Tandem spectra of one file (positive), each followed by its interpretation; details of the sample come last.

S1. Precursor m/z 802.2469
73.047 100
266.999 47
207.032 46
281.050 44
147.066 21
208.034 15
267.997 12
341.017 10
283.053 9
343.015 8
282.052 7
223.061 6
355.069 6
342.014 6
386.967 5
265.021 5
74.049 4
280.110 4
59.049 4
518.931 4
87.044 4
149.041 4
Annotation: Reads as siloxane background ion. (p = 0.95). Retention time: 11.1 min.

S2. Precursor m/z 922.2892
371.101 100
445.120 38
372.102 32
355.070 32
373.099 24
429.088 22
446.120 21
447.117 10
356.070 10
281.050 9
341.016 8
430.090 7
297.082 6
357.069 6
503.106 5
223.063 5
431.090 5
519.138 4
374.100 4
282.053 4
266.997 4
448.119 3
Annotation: Reads as siloxane background ion. A better scan would help confirm this. (p = 0.93). Retention time: 11.8 min.

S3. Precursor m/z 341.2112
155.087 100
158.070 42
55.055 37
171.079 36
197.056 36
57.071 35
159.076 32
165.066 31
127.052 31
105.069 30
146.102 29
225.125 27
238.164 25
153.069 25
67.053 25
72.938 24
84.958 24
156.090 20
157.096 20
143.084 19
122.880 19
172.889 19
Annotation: Best ion formula, uncertain: C22H29O3+. Much of the strong signal is not assigned to this ion. Retention time: 14.8 min.

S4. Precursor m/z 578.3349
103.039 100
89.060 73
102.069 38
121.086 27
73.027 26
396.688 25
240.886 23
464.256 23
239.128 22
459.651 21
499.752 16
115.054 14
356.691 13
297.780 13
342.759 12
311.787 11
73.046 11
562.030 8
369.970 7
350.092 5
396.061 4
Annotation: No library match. Formula: undetermined. By mass alone: 121.086 C5H13O3+, 115.054 C9H7+, 103.039 C4H7O3+, 89.060 C4H9O2+. Often a marker: 89.060 (polyethylene glycol unit); isomers are possible. Retention time: 15.1 min.

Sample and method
Species: Tunicata
Instrument: 6545 Q-TOF LC/MS
Preparation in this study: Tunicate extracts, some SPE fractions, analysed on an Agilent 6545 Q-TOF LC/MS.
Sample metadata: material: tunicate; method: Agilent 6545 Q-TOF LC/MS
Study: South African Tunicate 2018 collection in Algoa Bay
